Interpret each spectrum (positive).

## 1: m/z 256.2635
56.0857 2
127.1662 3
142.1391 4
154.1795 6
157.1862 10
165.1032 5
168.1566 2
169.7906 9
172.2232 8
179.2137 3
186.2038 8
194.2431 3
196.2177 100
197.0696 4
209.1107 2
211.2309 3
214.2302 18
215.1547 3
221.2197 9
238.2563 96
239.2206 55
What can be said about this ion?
Ion formula probably C16H34NO+. Retention 23.3 min.

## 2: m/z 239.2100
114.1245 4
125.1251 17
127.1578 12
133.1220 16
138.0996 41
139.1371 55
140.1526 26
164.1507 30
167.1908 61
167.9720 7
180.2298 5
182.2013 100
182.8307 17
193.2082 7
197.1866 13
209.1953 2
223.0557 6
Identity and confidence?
Ion formula probably C14H27N2O+. This scan alone may not settle the call. Some main peaks are unassigned, so the spectrum may be mixed. Retention 23.3 min.

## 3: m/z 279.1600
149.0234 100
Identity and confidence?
Tentatively Dibutyl phthalate, CCCCOC(=O)c1ccccc1C(=O)OCCCC or a related isomer (C16H22O4, [M+H]+). Likely class: Benzene and substituted derivatives. Retention 22.8 min.
Fragment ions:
149.0234 C8H5O3+
Chance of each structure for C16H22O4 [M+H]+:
0.51 Dibutyl phthalate, CCCCOC(=O)c1ccccc1C(=O)OCCCC
0.07 Diisobutyl phthalate, CC(C)COC(=O)c1ccccc1C(=O)OCC(C)C
0.05 MEHP, CCCCC(CC)COC(=O)c1ccccc1C(=O)O
0.37 not listed

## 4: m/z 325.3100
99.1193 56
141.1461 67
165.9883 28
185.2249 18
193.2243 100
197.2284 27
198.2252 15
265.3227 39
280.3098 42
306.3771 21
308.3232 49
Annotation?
Composition C21H41O2+; not identified further. This scan alone may not settle the call. Some main peaks are unassigned, so the spectrum may be mixed. Retention 22.8 min.

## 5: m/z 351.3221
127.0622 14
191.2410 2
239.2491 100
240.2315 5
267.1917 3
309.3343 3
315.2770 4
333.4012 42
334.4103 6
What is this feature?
C19H39N6+; most likely C19H38N6 as [M+H]+. No structure assigned. This scan alone may not settle the call. Retention 23.0 min.
Fragment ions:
239.2491 C15H31N2+
Chance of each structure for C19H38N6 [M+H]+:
0.13 CC(C)(C)CC(C)(C)Nc1nc(N)nc(NC(C)(C)CC(C)(C)C)n1 (in silico)
0.87 not listed

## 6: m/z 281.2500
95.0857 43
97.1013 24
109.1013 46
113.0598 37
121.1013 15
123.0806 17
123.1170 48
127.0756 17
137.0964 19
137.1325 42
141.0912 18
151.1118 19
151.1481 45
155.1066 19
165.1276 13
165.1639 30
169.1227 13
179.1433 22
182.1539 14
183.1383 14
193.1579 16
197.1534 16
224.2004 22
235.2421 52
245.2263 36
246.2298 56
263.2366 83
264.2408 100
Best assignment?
Unknown. Retention 22.3 min.

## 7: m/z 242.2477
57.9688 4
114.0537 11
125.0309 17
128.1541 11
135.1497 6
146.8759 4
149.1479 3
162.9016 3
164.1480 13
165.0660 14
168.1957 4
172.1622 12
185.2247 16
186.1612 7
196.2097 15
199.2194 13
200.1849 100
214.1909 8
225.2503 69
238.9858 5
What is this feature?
Ion formula probably C15H32NO+. This scan alone may not settle the call. Retention 23.4 min.

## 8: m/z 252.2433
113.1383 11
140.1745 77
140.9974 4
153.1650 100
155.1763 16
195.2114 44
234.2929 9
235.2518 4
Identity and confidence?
C15H30N3+; most likely C15H29N3 as [M+H]+. No structure assigned. This scan alone may not settle the call. Retention 23.3 min.
Fragment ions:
195.2114 C14H27+
153.1650 C11H21+

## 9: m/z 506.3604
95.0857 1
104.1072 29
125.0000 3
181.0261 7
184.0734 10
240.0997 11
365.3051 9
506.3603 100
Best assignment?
C26H53NO6P+; most likely C26H52NO6P as [M+H]+. No structure assigned. Likely class: Glycerophospholipids. Retention 22.5 min.
Fragment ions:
506.3603 C26H53NO6P+ precursor
365.3051 C23H41O3+
240.0997 C8H19NO5P+
184.0734 C5H15NO4P+
181.0261 C5H10O5P+
125.0000 C2H6O4P+
104.1072 C5H14NO+

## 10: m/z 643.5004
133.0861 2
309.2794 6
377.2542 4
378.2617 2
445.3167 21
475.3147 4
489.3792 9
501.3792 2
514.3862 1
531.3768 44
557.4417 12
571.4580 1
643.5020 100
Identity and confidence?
Reads as inorganic or metal-containing ion. This scan alone may not settle the call. Retention 22.3 min.

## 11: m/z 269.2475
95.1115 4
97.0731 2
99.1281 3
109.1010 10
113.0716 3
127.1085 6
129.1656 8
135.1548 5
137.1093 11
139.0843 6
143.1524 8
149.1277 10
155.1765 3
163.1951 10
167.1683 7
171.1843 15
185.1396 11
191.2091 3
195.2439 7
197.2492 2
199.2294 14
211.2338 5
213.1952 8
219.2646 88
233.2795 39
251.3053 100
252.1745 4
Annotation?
Composition C17H33O2+; not identified further. This scan alone may not settle the call. Some main peaks are unassigned, so the spectrum may be mixed. Retention 22.5 min.

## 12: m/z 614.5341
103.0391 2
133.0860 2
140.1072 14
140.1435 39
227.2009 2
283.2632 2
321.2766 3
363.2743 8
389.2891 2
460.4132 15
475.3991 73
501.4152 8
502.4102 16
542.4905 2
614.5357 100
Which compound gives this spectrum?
Candidate ion formulas, none certain: C36H72NO6+ (score 0.81, explains 94%). Under C36H72NO6+: assigned ions: 502.4102 C28H56NO6+, 501.4152 C29H57O6+, 475.3991 C27H55O6+, 363.2743 C19H39O6+, 321.2766 C21H37O2+. Retention 22.6 min.

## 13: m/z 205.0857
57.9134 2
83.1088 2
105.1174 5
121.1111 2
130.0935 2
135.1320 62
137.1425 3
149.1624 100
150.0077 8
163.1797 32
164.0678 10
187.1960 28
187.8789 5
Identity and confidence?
Composition C12H13O3+; not identified further. This scan alone may not settle the call. Some main peaks are unassigned, so the spectrum may be mixed. Retention 23.2 min.

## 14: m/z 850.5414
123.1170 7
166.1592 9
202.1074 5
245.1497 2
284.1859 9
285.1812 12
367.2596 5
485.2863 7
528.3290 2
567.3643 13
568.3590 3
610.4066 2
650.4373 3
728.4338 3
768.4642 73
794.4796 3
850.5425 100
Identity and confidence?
Fragments with one fitting formula: 166.1592 C11H20N+, 123.1170 C9H15+. Retention 22.6 min.

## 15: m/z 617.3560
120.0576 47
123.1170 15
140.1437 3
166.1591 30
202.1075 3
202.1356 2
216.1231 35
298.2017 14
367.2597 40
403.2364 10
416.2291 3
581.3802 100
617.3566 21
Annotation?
Neutral losses: HCl to 581.3802. Fragments with one fitting formula: 166.1591 C11H20N+, 123.1170 C9H15+. Retention 22.3 min.

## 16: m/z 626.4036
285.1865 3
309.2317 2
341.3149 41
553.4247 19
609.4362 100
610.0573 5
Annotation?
Composition C37H56NO7+; not identified further. This scan alone may not settle the call. Some main peaks are unassigned, so the spectrum may be mixed. Retention 22.7 min.

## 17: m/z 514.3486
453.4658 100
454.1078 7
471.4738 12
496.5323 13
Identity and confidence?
Ion formula probably C24H53NO8P+. This scan alone may not settle the call. Some main peaks are unassigned, so the spectrum may be mixed. Retention 23.0 min.

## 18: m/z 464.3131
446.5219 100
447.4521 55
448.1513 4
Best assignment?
Composition C23H47NO6P+; not identified further. This scan alone may not settle the call. Some main peaks are unassigned, so the spectrum may be mixed. Retention 23.2 min.

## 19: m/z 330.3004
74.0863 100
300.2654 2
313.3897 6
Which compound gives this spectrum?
Ion formula probably C19H40NO3+. Some main peaks are unassigned, so the spectrum may be mixed. Retention 23.4 min.

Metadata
Organism or sample type: Homo sapiens
Acquired on: LTQ Orbitrap Velos
Preparation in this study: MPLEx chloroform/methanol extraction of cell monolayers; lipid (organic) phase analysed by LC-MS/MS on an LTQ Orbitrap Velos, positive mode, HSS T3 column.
Material: primary human airway epithelial cells
Method: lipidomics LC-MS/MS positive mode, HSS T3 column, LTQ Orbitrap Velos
Time: 36 h
Treatment: icMERS-CoV infection
Dataset: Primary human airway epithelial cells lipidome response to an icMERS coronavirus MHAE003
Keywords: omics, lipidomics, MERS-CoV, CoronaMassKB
